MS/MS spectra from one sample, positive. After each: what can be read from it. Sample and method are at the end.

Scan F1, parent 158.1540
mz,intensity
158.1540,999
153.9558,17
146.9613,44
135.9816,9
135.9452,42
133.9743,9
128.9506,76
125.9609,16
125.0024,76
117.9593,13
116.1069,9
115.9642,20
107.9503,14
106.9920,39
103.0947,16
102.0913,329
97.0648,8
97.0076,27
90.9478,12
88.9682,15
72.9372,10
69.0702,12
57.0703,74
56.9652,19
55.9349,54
Ion C9H20NO+, likely [M+H]+ of C9H19NO; structure open. Confidence 0.88. RT 242 s.
Peaks: 158.1540 precursor; 102.0913 C5H12NO+ (loss of C4H8); 57.0703 C4H9+
Structure candidates for C9H19NO [M+H]+, most likely first: 3-methyl-N-(2-methylpropyl)butanamide, CC(C)CNC(=O)CC(C)C: 0.06; N-(2-methylpropyl)pentanamide, CCCCC(=O)NCC(C)C: 0.06; N,N-dibutylformamide, CCCCN(C=O)CCCC: 0.05; none of these: 0.83

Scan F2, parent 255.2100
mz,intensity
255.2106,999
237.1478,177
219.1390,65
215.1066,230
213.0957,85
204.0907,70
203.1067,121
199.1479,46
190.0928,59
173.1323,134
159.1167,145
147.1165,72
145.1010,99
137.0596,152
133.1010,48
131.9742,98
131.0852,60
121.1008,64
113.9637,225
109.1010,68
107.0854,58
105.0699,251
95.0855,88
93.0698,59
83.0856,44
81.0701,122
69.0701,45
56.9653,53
Tentative composition C19H27+. RT 240 s.

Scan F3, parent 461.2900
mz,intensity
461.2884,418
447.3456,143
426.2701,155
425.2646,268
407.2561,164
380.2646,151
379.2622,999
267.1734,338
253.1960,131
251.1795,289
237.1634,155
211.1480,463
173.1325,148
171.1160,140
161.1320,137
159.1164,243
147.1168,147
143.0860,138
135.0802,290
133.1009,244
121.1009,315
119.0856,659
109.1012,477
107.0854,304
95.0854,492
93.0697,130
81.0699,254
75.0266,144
Tentative composition C27H41O6+. Confidence 0.76. RT 241 s.
Peaks: 461.2884 precursor; 407.2561 C27H35O3+ (loss of 3 H2O); 379.2622 C26H35O2+ (loss of CH6O4); 267.1734 C19H23O+; 253.1960 C19H25+; 251.1795 C19H23+; 237.1634 C18H21+; 211.1480 C16H19+; 173.1325 C13H17+; 171.1160 C13H15+; 161.1320 C12H17+; 159.1164 C12H15+; 147.1168 C11H15+; 143.0860 C11H11+; 135.0802 C9H11O+; 133.1009 C10H13+; 121.1009 C9H13+; 119.0856 C9H11+; 109.1012 C8H13+; 107.0854 C8H11+; 95.0854 C7H11+; 93.0697 C7H9+; 81.0699 C6H9+

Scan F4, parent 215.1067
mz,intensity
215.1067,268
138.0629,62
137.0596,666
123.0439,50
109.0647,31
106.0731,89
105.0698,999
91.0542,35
[M+H]+ of C14H14O2; a weak lead is Dihydropinosylvin, Oc1cc(O)cc(CCc2ccccc2)c1 or something close to it. Class: Stilbenes. Confidence 0.51. RT 240 s.
Peaks: 215.1067 precursor; 137.0596 C8H9O2+ (loss of C6H6); 123.0439 C7H7O2+ (loss of C7H8); 105.0698 C8H9+
Structure candidates for C14H14O2 [M+H]+, most likely first: Phenylethyl resorcinol, CC(c1ccccc1)c1ccc(O)cc1O: 0.30; Dihydropinosylvin, Oc1cc(O)cc(CCc2ccccc2)c1: 0.15; 2-(1-phenylethyl)benzene-1,3-diol, CC(c1ccccc1)c1c(O)cccc1O: 0.05; none of these: 0.50

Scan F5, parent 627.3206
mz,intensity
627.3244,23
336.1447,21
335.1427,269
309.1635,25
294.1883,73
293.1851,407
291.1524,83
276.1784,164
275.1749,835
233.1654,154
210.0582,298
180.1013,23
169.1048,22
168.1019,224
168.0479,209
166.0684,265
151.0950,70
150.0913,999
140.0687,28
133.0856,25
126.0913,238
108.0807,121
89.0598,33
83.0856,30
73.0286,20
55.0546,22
Tentative composition C33H47N4O6S+. Confidence 0.81. RT 241 s.
Peaks: 627.3244 precursor; 293.1851 C16H25N2O3+; 291.1524 C16H23N2OS+; 275.1749 C16H23N2O2+; 233.1654 C14H21N2O+; 210.0582 C10H12NO2S+; 168.1019 C9H14NO2+; 168.0479 C8H10NOS+; 166.0684 C9H12NS+; 150.0913 C9H12NO+; 126.0913 C7H12NO+; 108.0807 C7H10N+

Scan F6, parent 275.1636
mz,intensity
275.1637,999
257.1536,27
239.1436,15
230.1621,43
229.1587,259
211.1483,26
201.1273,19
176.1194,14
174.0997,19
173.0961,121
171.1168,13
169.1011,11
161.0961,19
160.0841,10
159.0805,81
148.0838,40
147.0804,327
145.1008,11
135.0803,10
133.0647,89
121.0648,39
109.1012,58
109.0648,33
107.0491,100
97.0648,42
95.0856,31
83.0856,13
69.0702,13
Tentatively Podocarpic acid, CC1(C(=O)O)CCCC2(C)c3cc(O)ccc3CCC12 (C17H22O3, [M+H]+). Class: Prenol lipids. Confidence 0.62. RT 241 s.
Peaks: 275.1637 precursor; 257.1536 C17H21O2+ (loss of H2O); 239.1436 C17H19O+ (loss of 2 H2O); 229.1587 C16H21O+ (loss of CH2O2); 211.1483 C16H19+ (loss of CH2O2 + H2O); 201.1273 C14H17O+ (loss of C3H6O2); 173.0961 C12H13O+; 161.0961 C11H13O+; 159.0805 C11H11O+; 147.0804 C10H11O+; 133.0647 C9H9O+; 121.0648 C8H9O+; 109.1012 C8H13+; 109.0648 C7H9O+; 107.0491 C7H7O+; 97.0648 C6H9O+; 95.0856 C7H11+; 69.0702 C5H9+
Structure candidates for C17H22O3 [M+H]+, most likely first: Podocarpic acid, CC1(C(=O)O)CCCC2(C)c3cc(O)ccc3CCC12: 0.62; 13-Hydroxy-8,11,13-podocarpatrien-18-oic acid, CC1(C(=O)O)CCCC2(C)c3ccc(O)cc3CCC12: 0.09; CC12CCC(=O)C=C1CCC1C2=CCCC1(C)C(=O)O: 0.07; none of these: 0.22

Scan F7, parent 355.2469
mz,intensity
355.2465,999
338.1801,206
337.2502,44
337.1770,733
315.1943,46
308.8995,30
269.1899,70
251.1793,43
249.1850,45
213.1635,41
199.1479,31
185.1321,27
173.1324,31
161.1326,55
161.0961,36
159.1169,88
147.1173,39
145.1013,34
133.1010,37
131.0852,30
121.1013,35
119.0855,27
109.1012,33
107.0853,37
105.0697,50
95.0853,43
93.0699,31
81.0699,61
Composition C20H35O5+; not identified further. A better scan would help confirm this. RT 242 s.

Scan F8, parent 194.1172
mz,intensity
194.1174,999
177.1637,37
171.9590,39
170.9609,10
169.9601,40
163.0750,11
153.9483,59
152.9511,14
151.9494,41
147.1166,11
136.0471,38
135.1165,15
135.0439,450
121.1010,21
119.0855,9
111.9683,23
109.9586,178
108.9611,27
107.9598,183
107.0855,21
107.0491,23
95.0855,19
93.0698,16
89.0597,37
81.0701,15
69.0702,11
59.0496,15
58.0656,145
Ion C11H16NO2+, likely [M+H]+ of C11H15NO2; structure open. Class: Benzene and substituted derivatives. Confidence 0.90. RT 242 s.
Peaks: 194.1174 precursor; 135.0439 C8H7O2+ (loss of C3H9N); 121.1010 C9H13+ (loss of C2H3NO2); 107.0855 C8H11+ (loss of C3H5NO2); 107.0491 C7H7O+ (loss of C4H9NO); 95.0855 C7H11+ (loss of C4H5NO2); 58.0656 C3H8N+

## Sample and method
Source: Rattus norvegicus
Mass spectrometer: Q Exactive
This injection: material: feces
Study: ONR RatStudy
